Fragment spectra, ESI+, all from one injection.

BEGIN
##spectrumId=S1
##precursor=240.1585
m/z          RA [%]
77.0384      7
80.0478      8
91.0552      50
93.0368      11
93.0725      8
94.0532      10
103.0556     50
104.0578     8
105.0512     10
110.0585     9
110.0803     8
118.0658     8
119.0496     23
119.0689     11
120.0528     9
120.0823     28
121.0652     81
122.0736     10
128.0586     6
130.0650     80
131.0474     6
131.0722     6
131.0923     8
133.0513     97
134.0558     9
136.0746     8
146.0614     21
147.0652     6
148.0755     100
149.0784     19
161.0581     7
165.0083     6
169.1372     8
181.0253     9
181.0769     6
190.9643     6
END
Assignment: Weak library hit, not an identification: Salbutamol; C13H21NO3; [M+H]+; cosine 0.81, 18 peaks. No formula scored well. Low-mass fragments fit 121.0652 C8H9O+, 77.0384 C6H5+. Retention time: 2.6 min.

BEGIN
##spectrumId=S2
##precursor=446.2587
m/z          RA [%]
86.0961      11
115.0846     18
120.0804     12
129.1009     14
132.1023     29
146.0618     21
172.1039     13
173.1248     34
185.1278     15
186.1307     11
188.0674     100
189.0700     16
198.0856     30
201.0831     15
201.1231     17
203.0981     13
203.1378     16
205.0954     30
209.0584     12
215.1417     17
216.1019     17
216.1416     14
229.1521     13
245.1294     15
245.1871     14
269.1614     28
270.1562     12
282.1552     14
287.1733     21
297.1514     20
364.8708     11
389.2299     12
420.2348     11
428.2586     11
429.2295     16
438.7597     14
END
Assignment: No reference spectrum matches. No formula scored well. Low-mass fragments fit 132.1023 C6H14NO2+, 120.0804 C8H10N+, 86.0961 C5H12N+. Retention time: 2.7 min.

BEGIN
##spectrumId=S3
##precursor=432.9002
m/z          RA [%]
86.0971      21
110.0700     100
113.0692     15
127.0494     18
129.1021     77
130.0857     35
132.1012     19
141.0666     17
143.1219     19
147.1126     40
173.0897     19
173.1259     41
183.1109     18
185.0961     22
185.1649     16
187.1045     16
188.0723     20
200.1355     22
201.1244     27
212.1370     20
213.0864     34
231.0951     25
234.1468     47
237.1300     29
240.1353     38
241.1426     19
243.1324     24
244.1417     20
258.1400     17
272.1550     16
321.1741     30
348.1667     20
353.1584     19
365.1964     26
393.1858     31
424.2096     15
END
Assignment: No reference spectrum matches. No formula scored well. Low-mass fragments fit 147.1126 C6H15N2O2+, 130.0857 C6H12NO2+, 129.1021 C6H13N2O+, 127.0494 C5H7N2O2+. Retention time: 2.7 min.

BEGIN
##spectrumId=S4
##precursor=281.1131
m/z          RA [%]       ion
84.0805      12           C5H10N+
103.0545     35           C8H7+
103.0788     5
104.0510     6
107.0487     24           C7H7O+
109.0917     8
110.0691     13
111.0630     5
118.0659     8
120.0810     100          C8H10N+
124.0845     22
129.1012     7            C6H13N2O+
131.0701     7            C6H11O3+
135.0268     6
140.9733     6
142.0696     5
142.0824     6
143.0882     6
144.0811     8            C10H10N+
155.0687     6
159.0871     6
159.1112     7
172.0478     6
173.0461     6
175.0623     7
185.0840     6
191.0735     5
193.0669     7
199.1048     5
204.0375     9
213.1227     7
220.0835     5
249.1328     5
254.0439     6
262.0779     5
269.1235     6
END
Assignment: Likely formula C13H16N2O5 ([M+H]+, ion C13H17N2O5+). This scan alone may not settle the call. Confidence 0.78. Retention time: 2.7 min.
Candidates for C13H16N2O5 [M+H]+, with the chance of each: H-phe-asp-oh, NC(Cc1ccccc1)C(=O)NC(CC(=O)O)C(=O)O (26%); Asp-Phe, NC(CC(=O)O)C(=O)NC(Cc1ccccc1)C(=O)O (14%); none of these (60%)

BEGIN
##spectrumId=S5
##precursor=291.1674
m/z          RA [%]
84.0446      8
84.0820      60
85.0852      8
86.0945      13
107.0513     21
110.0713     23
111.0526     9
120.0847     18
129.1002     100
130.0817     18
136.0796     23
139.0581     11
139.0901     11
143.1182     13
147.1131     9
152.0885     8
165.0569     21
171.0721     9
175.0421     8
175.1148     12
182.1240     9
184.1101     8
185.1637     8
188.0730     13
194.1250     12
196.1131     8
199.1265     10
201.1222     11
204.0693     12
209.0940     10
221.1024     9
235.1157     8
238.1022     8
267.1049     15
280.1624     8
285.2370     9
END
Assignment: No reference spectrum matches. No formula scored well. Low-mass fragments fit 143.1182 C7H15N2O+, 84.0446 C4H6NO+. Retention time: 2.8 min.

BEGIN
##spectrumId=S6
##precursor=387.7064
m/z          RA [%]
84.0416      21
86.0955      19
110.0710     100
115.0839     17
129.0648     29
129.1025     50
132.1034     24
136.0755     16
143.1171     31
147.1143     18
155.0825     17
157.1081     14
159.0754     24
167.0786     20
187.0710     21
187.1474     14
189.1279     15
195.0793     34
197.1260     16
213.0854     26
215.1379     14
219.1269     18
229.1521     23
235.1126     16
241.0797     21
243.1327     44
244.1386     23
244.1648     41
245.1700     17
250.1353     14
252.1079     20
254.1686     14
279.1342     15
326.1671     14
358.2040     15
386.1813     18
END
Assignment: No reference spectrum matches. No formula scored well. Low-mass fragments fit 159.0754 C6H11N2O3+, 157.1081 C6H13N4O+, 136.0755 C8H10NO+, 129.1025 C6H13N2O+, 110.0710 C5H8N3+, 86.0955 C5H12N+. Often a marker: 136.0755 (tyrosine immonium), 110.0710 (histidine immonium), 86.0955 (leucine or isoleucine immonium); isomers are possible. Retention time: 2.9 min.

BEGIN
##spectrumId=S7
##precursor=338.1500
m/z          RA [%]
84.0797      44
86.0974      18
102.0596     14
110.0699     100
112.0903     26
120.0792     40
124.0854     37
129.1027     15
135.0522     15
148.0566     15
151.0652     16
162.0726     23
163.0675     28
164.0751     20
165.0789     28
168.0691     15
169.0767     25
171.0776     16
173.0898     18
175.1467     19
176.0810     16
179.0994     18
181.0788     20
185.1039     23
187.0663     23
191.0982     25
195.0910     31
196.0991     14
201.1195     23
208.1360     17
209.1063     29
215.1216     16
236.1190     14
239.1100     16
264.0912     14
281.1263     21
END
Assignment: Likely formula C16H20FN3O4 ([M+H]+, ion C16H21FN3O4+). Retention time: 2.9 min.

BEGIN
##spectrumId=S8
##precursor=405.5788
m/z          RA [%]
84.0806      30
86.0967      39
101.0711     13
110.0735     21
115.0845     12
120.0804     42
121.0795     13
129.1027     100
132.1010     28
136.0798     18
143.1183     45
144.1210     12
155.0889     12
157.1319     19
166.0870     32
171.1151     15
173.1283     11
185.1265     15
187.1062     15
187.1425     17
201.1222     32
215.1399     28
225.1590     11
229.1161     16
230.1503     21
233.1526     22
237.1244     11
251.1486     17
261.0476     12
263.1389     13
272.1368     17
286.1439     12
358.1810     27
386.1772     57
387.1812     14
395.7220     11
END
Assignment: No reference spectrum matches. No formula scored well. Low-mass fragments fit 173.1283 C8H17N2O2+, 120.0804 C8H10N+, 101.0711 C4H9N2O+, 86.0967 C5H12N+, 84.0806 C5H10N+. Often a marker: 120.0804 (phenylalanine immonium), 86.0967 (leucine or isoleucine immonium), 84.0806 (lysine or pipecolate immonium); isomers are possible. Retention time: 3.0 min.

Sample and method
Species: Homo sapiens
Mass spectrometer: maXis
Sample: extract: ethyl acetate and methanol; material: sputum; method: Bruker maXis Impact II, C18 reversed-phase LC-MS/MS; clinical group: cystic fibrosis
Dataset: Longitudinal CF Sputum Samples
Accession: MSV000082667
